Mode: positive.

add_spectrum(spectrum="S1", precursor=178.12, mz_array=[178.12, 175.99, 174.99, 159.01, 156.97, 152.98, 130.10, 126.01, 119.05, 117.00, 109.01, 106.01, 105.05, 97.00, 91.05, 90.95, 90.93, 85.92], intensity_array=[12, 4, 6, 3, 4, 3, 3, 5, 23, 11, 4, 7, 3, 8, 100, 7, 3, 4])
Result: Tentative composition C11H16NO+. This scan alone may not settle the call. RT = 101 s

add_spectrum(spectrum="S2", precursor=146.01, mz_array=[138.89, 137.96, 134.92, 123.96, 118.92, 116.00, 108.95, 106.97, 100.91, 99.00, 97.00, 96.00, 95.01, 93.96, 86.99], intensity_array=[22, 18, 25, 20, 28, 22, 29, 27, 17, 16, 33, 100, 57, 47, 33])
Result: Reads as inorganic or metal-containing ion. This scan alone may not settle the call. RT = 112 s

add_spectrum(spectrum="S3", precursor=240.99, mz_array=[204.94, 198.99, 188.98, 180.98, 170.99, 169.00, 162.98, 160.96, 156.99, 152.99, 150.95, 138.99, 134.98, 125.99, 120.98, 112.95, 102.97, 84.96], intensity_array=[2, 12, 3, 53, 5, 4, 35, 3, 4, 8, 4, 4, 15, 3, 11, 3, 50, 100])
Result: Reads as inorganic or metal-containing ion. RT = 113 s

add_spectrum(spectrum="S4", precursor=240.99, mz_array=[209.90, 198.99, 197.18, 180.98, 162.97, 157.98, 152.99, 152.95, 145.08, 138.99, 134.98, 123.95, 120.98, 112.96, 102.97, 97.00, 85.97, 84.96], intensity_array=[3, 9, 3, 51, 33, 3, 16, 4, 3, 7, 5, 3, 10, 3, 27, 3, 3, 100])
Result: Reads as inorganic or metal-containing ion. RT = 115 s

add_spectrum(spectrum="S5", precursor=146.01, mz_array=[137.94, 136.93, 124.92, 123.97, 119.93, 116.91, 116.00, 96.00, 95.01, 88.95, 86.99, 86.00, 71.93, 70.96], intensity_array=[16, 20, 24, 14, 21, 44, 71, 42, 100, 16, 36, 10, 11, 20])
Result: Reads as inorganic or metal-containing ion. This scan alone may not settle the call. RT = 117 s

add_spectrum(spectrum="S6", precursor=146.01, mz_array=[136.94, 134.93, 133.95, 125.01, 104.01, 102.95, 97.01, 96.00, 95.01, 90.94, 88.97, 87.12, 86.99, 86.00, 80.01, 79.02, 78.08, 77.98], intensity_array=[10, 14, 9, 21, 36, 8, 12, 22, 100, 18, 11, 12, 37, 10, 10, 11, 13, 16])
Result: Reads as inorganic or metal-containing ion. This scan alone may not settle the call. RT = 119 s

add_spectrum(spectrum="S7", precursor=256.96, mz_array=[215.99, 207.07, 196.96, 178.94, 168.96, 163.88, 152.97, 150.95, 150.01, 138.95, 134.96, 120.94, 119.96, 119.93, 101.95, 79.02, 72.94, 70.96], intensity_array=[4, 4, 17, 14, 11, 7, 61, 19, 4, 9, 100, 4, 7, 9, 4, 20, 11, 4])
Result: Reads as inorganic or metal-containing ion. RT = 125 s

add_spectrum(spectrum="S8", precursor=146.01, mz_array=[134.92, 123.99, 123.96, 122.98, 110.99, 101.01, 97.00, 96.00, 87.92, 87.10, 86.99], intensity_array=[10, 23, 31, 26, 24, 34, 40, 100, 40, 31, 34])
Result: Reads as inorganic or metal-containing ion. This scan alone may not settle the call. RT = 132 s

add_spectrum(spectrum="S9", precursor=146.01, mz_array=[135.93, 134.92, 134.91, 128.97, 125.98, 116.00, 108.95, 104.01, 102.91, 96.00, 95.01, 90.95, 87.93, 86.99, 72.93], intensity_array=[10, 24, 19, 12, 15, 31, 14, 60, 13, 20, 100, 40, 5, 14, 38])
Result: Reads as inorganic or metal-containing ion. This scan alone may not settle the call. RT = 133 s

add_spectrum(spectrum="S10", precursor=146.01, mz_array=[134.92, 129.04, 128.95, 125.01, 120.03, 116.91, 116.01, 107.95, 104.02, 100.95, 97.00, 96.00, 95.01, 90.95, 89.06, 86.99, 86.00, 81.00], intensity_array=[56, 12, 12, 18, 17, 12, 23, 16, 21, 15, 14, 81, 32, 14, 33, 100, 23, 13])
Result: Reads as inorganic or metal-containing ion. This scan alone may not settle the call. RT = 137 s

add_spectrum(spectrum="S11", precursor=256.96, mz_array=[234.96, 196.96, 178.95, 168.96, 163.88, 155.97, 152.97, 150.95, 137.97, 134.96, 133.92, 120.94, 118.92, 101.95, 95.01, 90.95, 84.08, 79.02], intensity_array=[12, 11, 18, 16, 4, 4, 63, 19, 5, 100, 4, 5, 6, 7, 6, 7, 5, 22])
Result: Reads as inorganic or metal-containing ion. RT = 139 s

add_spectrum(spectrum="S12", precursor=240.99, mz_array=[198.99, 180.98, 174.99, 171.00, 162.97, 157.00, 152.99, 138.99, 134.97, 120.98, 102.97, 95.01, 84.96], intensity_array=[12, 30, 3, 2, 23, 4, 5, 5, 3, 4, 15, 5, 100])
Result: Reads as inorganic or metal-containing ion. RT = 140 s

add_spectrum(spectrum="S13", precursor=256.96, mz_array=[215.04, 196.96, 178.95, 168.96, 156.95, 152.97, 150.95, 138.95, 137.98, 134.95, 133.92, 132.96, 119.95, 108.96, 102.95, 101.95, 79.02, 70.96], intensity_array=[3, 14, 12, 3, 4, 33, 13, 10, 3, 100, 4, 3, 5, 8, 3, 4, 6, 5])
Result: Reads as inorganic or metal-containing ion. RT = 140 s

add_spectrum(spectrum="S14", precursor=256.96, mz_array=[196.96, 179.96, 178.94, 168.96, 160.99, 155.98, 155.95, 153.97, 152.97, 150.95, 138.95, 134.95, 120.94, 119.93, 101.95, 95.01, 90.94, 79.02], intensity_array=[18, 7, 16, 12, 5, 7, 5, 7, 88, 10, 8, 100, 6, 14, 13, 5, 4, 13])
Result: Reads as inorganic or metal-containing ion. RT = 141 s

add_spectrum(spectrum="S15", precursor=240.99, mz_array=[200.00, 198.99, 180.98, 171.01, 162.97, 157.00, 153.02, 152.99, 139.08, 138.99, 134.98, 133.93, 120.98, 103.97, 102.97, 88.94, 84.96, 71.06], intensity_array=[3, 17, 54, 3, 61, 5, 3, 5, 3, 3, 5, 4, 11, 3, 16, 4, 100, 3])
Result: Reads as inorganic or metal-containing ion. RT = 142 s

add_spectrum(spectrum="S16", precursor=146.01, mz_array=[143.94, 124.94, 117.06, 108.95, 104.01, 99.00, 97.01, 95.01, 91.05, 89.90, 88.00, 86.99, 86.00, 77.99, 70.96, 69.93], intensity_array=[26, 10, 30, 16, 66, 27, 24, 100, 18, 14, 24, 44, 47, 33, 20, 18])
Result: Reads as inorganic or metal-containing ion. This scan alone may not settle the call. RT = 143 s

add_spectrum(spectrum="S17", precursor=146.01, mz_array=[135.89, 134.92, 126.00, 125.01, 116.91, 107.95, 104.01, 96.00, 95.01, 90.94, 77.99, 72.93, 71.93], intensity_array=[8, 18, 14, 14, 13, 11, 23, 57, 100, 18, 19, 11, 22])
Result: Reads as inorganic or metal-containing ion. This scan alone may not settle the call. RT = 149 s

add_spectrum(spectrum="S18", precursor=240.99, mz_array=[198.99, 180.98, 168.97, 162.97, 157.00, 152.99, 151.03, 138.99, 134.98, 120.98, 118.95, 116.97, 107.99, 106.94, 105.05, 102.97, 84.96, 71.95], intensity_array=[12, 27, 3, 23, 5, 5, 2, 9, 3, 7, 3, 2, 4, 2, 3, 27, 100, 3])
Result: Reads as inorganic or metal-containing ion. RT = 155 s

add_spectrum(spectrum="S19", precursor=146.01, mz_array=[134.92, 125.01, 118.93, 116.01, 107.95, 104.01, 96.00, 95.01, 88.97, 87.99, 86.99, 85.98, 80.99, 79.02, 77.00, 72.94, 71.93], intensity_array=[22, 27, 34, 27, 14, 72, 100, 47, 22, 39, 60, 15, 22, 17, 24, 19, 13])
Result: Reads as inorganic or metal-containing ion. This scan alone may not settle the call. RT = 163 s

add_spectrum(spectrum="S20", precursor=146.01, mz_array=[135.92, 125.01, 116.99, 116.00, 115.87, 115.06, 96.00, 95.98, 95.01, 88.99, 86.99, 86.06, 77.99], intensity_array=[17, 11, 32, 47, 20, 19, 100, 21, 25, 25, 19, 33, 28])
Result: Reads as inorganic or metal-containing ion. This scan alone may not settle the call. RT = 175 s

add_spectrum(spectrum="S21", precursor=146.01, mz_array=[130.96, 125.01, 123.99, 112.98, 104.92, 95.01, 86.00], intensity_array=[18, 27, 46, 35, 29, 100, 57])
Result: Reads as inorganic or metal-containing ion. This scan alone may not settle the call. RT = 175 s

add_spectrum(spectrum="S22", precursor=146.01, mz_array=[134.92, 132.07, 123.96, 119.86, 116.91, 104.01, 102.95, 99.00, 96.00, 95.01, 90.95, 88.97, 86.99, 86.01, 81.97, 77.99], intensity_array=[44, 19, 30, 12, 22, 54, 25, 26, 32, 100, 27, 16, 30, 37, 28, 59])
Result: Reads as inorganic or metal-containing ion. This scan alone may not settle the call. RT = 176 s

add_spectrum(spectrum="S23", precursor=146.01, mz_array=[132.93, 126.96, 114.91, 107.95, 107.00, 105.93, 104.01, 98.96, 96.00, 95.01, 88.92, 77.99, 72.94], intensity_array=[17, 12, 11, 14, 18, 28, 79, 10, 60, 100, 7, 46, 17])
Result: Reads as inorganic or metal-containing ion. This scan alone may not settle the call. RT = 176 s

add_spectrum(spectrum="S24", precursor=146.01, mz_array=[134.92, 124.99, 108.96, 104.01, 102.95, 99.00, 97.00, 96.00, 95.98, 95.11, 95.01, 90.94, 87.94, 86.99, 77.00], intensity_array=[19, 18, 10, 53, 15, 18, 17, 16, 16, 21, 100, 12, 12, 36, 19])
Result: Reads as inorganic or metal-containing ion. This scan alone may not settle the call. RT = 177 s

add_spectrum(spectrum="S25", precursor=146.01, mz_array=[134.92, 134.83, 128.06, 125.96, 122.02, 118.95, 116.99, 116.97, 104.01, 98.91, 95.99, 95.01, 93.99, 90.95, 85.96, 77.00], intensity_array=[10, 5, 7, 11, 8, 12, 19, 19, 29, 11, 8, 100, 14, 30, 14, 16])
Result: Reads as inorganic or metal-containing ion. This scan alone may not settle the call. RT = 178 s

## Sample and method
Instrument: Maxis II HD Bruker q-TOF
Run type: blank
Dataset: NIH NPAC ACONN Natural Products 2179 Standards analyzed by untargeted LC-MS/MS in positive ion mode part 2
